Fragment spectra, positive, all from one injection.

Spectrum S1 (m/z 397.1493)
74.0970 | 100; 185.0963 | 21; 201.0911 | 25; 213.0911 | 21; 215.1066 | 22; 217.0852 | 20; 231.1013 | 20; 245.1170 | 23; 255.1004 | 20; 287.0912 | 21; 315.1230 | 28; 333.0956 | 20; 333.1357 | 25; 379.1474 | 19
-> C19H25O9+; most likely C19H24O9 as [M+H]+. No structure assigned. (p = 0.86). Retention 3.2 min.
Fragment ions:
  315.1230 C18H19O5+
  215.1066 C14H15O2+
  213.0911 C14H13O2+
  201.0911 C13H13O2+
  185.0963 C13H13O+

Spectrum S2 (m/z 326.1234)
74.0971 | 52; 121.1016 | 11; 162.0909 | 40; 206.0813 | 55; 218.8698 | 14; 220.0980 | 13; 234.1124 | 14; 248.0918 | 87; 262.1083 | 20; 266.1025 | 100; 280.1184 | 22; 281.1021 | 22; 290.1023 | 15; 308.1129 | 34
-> C15H20NO7+; most likely C15H19NO7 as [M+H]+. No structure assigned. (p = 0.85). Retention 3.2 min.
Fragment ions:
  281.1021 C14H17O6+
  280.1184 C14H18NO5+
  266.1025 C13H16NO5+
  262.1083 C14H16NO4+
  248.0918 C13H14NO4+
  234.1124 C13H16NO3+
  220.0980 C12H14NO3+
  206.0813 C11H12NO3+
  121.1016 C9H13+
  74.0971 C4H12N+

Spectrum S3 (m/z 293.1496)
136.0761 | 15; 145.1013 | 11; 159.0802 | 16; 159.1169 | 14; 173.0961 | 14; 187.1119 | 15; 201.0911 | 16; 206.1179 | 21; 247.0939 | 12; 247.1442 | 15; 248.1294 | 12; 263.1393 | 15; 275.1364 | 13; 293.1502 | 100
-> Best ion formula, uncertain: C15H21N2O4+. A better scan would help confirm this. (p = 0.82). Retention 3.2 min.
Fragment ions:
  293.1502 precursor
  263.1393 C14H19N2O3+
  248.1294 C14H18NO3+
  247.1442 C14H19N2O2+
  206.1179 C12H16NO2+
  201.0911 C13H13O2+
  187.1119 C13H15O+
  173.0961 C12H13O+
  159.1169 C12H15+
  159.0802 C11H11O+
  145.1013 C11H13+
  136.0761 C8H10NO+

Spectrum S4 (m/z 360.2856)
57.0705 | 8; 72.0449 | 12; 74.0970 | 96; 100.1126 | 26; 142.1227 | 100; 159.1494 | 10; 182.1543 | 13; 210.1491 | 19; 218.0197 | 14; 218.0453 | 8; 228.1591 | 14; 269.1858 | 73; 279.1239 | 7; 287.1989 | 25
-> C18H38N3O4+; most likely C18H34N2O4 as [M+NH4]+. No structure assigned. A better scan would help confirm this. (p = 0.82). Retention 3.2 min.
Fragment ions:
  182.1543 C11H20NO+
  159.1494 C8H19N2O+
  142.1227 C8H16NO+
  100.1126 C6H14N+
  74.0970 C4H12N+
  72.0449 C3H6NO+
  57.0705 C4H9+

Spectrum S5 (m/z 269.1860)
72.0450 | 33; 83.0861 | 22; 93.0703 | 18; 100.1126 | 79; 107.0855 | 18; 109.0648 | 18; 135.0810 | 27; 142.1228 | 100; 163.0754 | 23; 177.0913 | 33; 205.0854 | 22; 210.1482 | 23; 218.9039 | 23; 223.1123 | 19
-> Best ion formula, uncertain: C14H25N2O3+. (p = 0.75). Retention 3.2 min.
Fragment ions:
  177.0913 C11H13O2+
  142.1228 C8H16NO+
  135.0810 C9H11O+
  109.0648 C7H9O+
  107.0855 C8H11+
  100.1126 C6H14N+
  93.0703 C7H9+
  83.0861 C6H11+
  72.0450 C3H6NO+

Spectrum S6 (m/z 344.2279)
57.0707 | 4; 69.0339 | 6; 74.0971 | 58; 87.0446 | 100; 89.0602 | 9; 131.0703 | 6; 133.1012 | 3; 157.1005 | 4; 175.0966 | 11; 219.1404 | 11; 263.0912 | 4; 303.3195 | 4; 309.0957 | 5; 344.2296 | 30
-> Best ion formula, uncertain: C14H34NO8+. (p = 0.65). Retention 3.2 min.
Fragment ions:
  344.2296 precursor
  175.0966 C8H15O4+
  131.0703 C6H11O3+
  89.0602 C4H9O2+
  87.0446 C4H7O2+
  69.0339 C4H5O+

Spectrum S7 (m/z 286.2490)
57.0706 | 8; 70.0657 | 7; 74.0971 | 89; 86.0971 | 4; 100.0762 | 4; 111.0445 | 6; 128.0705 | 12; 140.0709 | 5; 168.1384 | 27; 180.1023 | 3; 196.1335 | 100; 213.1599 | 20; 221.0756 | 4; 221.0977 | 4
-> Small ions: 168.1384 C10H18NO+, 74.0971 C4H12N+, 70.0657 C4H8N+. Candidate ion formulas, none certain: C15H32N3O2+ 0.27. Retention 3.3 min.

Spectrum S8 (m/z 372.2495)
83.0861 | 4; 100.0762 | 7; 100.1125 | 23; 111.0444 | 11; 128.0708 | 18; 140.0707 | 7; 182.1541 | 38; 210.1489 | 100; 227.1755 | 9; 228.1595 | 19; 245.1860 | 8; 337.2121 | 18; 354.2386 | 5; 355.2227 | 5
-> C18H34N3O5+; most likely C18H33N3O5 as [M+H]+. No structure assigned. Likely class: Fatty Acyls. (p = 0.76). Retention 3.3 min.
Fragment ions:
  245.1860 C12H25N2O3+
  228.1595 C12H22NO3+
  227.1755 C12H23N2O2+
  210.1489 C12H20NO2+
  182.1541 C11H20NO+
  140.0707 C7H10NO2+
  128.0708 C6H10NO2+
  111.0444 C6H7O2+
  100.1125 C6H14N+
  100.0762 C5H10NO+
  83.0861 C6H11+

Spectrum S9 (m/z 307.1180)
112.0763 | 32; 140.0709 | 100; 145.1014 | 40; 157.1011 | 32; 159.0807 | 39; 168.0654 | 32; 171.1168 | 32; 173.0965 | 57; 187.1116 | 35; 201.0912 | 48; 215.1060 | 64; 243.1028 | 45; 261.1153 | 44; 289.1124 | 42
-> Mass differences fit CH2O2 + H2O to 243.1028. Small ions: 159.0807 C11H11O+, 145.1014 C11H13+, 140.0709 C7H10NO2+, 112.0763 C6H10NO+. Retention 3.3 min.

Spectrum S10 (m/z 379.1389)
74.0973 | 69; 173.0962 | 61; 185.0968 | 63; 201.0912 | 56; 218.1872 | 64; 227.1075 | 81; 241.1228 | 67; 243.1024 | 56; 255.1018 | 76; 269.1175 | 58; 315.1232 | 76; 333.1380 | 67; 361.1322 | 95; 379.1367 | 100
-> Best ion formula, uncertain: C19H23O8+. (p = 0.88). Retention 3.3 min.
Fragment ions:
  379.1367 precursor
  315.1232 C18H19O5+
  269.1175 C17H17O3+
  255.1018 C16H15O3+
  243.1024 C15H15O3+
  241.1228 C16H17O2+
  227.1075 C15H15O2+
  201.0912 C13H13O2+
  185.0968 C13H13O+
  173.0962 C12H13O+

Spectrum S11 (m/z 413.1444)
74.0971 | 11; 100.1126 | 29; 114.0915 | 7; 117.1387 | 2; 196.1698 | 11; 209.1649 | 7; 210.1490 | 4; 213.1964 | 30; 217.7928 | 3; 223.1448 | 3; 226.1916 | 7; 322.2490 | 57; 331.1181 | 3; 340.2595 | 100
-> Composition C19H25O10+; not identified further. A better scan would help confirm this. Much of the strong signal is not assigned to this ion. Retention 3.3 min.

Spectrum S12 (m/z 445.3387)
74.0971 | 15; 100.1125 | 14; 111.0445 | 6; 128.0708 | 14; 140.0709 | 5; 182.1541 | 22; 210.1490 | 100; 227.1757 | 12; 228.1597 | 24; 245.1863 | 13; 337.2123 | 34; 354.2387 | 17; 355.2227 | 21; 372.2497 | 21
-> Small ions: 128.0708 C6H10NO2+, 111.0445 C6H7O2+, 100.1125 C6H14N+, 74.0971 C4H12N+. Retention 3.3 min.

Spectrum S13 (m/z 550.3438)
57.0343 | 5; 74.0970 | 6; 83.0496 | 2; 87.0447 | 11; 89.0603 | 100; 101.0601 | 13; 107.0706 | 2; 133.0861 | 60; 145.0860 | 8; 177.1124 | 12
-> Tentatively OCCOCCOCCOCC(COCCOCCO)(COCCOCCO)COCCOCCO or a related isomer (C23H48O13, [M+NH4]+). (p = 0.51). Retention 3.3 min.
Fragment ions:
  177.1124 C8H17O4+
  145.0860 C7H13O3+
  133.0861 C6H13O3+
  101.0601 C5H9O2+
  89.0603 C4H9O2+
  87.0447 C4H7O2+
  57.0343 C3H5O+

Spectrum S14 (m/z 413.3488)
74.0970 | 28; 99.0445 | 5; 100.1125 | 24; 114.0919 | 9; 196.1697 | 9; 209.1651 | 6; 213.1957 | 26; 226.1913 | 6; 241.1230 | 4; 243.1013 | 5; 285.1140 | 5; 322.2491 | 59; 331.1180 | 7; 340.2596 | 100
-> Best ion formula, uncertain: C22H45N4O3+. Retention 3.3 min.

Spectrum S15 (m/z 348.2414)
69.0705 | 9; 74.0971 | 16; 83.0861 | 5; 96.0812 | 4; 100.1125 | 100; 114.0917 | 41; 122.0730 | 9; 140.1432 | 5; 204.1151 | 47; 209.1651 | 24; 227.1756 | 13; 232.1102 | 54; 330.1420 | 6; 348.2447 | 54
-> Small ions: 114.0917 C6H12NO+, 100.1125 C6H14N+, 83.0861 C6H11+, 74.0971 C4H12N+, 69.0705 C5H9+. Retention 3.3 min.

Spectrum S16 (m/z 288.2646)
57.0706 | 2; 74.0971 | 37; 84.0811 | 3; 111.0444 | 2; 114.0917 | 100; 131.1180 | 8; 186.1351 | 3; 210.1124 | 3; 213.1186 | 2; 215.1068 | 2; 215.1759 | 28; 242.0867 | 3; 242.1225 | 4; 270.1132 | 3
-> Candidate ion formulas, none certain: C15H34N3O2+ 0.65. If right, neutral C15H33N3O2, [M+H]+. If C15H34N3O2+: peaks explained: 215.1759 C11H23N2O2+, 131.1180 C6H15N2O+, 114.0917 C6H12NO+, 74.0971 C4H12N+. Retention 3.3 min.

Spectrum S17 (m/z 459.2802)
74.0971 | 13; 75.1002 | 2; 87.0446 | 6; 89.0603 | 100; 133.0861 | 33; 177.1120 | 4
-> [M+H]+ of C20H42O11, probably decaethylene glycol, OCCOCCOCCOCCOCCOCCOCCOCCOCCOCCO. Likely class: Organooxygen compounds. (p = 0.89). Retention 3.4 min.
Ranked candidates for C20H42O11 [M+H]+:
  decaethylene glycol, OCCOCCOCCOCCOCCOCCOCCOCCOCCOCCO (89%)
  not listed (11%)
Fragment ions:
  133.0861 C6H13O3+ (piece *CCOCCOCCO)
  89.0603 C4H9O2+ (piece *CCOCCO)
  87.0446 C4H7O2+

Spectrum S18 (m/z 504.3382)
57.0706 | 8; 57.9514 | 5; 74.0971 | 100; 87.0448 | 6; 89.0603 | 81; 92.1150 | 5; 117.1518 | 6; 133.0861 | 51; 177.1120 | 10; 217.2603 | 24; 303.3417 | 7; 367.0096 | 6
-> Composition C22H50NO11+; not identified further. Likely class: Organooxygen compounds. A better scan would help confirm this. (p = 0.95). Retention 3.4 min.
Fragment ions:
  177.1120 C8H17O4+
  133.0861 C6H13O3+
  89.0603 C4H9O2+
  87.0448 C4H7O2+
  57.0706 C4H9+

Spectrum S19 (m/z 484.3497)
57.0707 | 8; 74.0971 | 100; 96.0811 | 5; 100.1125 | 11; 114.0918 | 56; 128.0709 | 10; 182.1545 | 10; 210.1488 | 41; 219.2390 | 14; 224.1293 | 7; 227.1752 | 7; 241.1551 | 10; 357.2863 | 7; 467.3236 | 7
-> C24H46N5O5+; most likely C24H45N5O5 as [M+H]+. No structure assigned. A better scan would help confirm this. (p = 0.90). Retention 3.4 min.
Fragment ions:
  467.3236 C24H43N4O5+
  357.2863 C18H37N4O3+
  241.1551 C12H21N2O3+
  224.1293 C12H18NO3+
  210.1488 C12H20NO2+
  182.1545 C11H20NO+
  128.0709 C6H10NO2+
  114.0918 C6H12NO+
  100.1125 C6H14N+
  96.0811 C6H10N+
  74.0971 C4H12N+
  57.0707 C4H9+

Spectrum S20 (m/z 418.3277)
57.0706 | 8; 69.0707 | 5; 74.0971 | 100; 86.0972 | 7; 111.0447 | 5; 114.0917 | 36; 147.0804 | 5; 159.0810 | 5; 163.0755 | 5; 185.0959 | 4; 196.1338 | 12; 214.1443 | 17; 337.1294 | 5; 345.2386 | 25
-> Small ions: 114.0917 C6H12NO+, 111.0447 C6H7O2+, 86.0972 C5H12N+, 74.0971 C4H12N+. Candidate ion formulas, none certain: C21H44N3O5+ 0.11. Retention 3.4 min.

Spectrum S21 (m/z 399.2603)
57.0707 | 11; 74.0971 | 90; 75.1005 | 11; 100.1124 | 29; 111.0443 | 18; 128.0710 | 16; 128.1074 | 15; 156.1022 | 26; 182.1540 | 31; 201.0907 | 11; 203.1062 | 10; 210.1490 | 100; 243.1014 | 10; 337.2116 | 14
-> C19H35N4O5+; most likely C19H34N4O5 as [M+H]+. No structure assigned. A better scan would help confirm this. (p = 0.83). Retention 3.4 min.
Fragment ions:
  210.1490 C12H20NO2+
  203.1062 C11H13N3O+•
  201.0907 C11H11N3O+•
  182.1540 C11H20NO+
  156.1022 C8H14NO2+
  128.1074 C7H14NO+
  128.0710 C6H10NO2+
  111.0443 C6H7O2+
  100.1124 C6H14N+
  74.0971 C4H12N+
  57.0707 C4H9+

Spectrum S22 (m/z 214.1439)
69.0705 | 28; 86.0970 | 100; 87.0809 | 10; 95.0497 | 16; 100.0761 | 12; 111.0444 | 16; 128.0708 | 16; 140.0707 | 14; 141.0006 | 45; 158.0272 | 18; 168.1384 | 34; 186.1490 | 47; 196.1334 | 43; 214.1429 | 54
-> Mass differences fit H2O to 196.1334, CO to 186.1490, CH2O2 to 168.1384. Small ions: 168.1384 C10H18NO+, 140.0707 C7H10NO2+, 128.0708 C6H10NO2+, 111.0444 C6H7O2+, 100.0761 C5H10NO+, 95.0497 C6H7O+, 87.0809 C5H11O+, 86.0970 C5H12N+, 69.0705 C5H9+. Commonly read as 86.0970 (leucine or isoleucine immonium), though other structures fit. Retention 3.4 min.

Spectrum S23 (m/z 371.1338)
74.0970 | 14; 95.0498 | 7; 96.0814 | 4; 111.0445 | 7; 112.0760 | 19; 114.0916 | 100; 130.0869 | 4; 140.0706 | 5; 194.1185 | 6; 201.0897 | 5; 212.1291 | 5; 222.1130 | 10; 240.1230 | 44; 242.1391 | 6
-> Best ion formula, uncertain: C17H23O9+. A better scan would help confirm this. Much of the strong signal is not assigned to this ion. Retention 3.4 min.

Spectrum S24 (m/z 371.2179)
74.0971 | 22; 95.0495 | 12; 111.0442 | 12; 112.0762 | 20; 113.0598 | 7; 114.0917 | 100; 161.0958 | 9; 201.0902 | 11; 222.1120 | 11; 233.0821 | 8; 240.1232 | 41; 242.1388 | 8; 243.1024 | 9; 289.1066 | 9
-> Best ion formula, uncertain: C18H31N2O6+. (p = 0.56). Retention 3.4 min.
Fragment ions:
  243.1024 C15H15O3+
  242.1388 C12H20NO4+
  240.1232 C12H18NO4+
  161.0958 C11H13O+
  114.0917 C6H12NO+
  113.0598 C6H9O2+
  112.0762 C6H10NO+
  111.0442 C6H7O2+
  95.0495 C6H7O+
  74.0971 C4H12N+

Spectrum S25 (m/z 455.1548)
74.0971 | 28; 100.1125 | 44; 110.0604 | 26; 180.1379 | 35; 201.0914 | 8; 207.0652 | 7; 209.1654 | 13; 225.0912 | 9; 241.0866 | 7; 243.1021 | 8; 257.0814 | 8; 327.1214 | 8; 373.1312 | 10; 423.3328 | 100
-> Best ion formula, uncertain: C21H27O11+. A better scan would help confirm this. Much of the strong signal is not assigned to this ion. Retention 3.4 min.

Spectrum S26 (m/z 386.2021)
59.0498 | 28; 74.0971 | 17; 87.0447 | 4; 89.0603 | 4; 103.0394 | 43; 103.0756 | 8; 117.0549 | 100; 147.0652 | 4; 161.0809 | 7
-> C15H32NO10+; most likely C15H28O10 as [M+NH4]+. No structure assigned. (p = 0.73). Retention 3.4 min.
Ranked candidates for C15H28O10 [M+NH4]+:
  COC(=O)COCCOCCOCCOCCOCCOCC(=O)O (20%)
  not listed (80%)
Fragment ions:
  161.0809 C7H13O4+
  117.0549 C5H9O3+
  103.0756 C5H11O2+
  103.0394 C4H7O3+
  87.0447 C4H7O2+
  59.0498 C3H7O+

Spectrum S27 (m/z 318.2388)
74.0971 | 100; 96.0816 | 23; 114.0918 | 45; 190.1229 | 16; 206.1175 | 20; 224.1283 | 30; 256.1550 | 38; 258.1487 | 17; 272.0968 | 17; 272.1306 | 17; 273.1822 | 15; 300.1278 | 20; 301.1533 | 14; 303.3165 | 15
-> Mass differences fit C2H7N to 273.1822. Small ions: 114.0918 C6H12NO+, 74.0971 C4H12N+. Retention 3.4 min.

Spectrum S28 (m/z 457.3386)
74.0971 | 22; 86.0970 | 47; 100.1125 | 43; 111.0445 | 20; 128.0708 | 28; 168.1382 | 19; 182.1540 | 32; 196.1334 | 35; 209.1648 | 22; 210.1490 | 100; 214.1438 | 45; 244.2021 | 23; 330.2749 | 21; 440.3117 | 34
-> C23H45N4O5+; most likely C23H44N4O5 as [M+H]+. No structure assigned. (p = 0.87). Retention 3.5 min.
Fragment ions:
  244.2021 C12H26N3O2+
  214.1438 C11H20NO3+
  210.1490 C12H20NO2+
  209.1648 C12H21N2O+
  196.1334 C11H18NO2+
  182.1540 C11H20NO+
  168.1382 C10H18NO+
  128.0708 C6H10NO2+
  111.0445 C6H7O2+
  100.1125 C6H14N+
  86.0970 C5H12N+
  74.0971 C4H12N+

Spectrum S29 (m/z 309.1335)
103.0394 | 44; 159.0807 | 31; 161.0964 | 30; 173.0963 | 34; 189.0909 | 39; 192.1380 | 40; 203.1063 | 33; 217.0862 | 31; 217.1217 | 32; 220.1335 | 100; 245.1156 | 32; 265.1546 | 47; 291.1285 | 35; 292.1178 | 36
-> C16H21O6+; most likely C16H20O6 as [M+H]+. No structure assigned. (p = 0.93). Retention 3.5 min.
Fragment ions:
  217.0862 C13H13O3+
  189.0909 C12H13O2+
  173.0963 C12H13O+
  161.0964 C11H13O+
  159.0807 C11H11O+
  103.0394 C4H7O3+

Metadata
Source given for the study: environmental samples
MS platform: Q Exactive HF
Study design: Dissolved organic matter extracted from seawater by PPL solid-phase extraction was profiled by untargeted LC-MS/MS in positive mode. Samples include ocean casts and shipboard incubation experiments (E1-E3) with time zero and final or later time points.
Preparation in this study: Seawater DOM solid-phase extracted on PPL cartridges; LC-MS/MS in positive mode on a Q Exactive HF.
Setting: incubation experiment E3
Method: LC-MS/MS positive mode, Q Exactive HF
Extract: PPL solid-phase extraction
Material: seawater dissolved organic matter
Project: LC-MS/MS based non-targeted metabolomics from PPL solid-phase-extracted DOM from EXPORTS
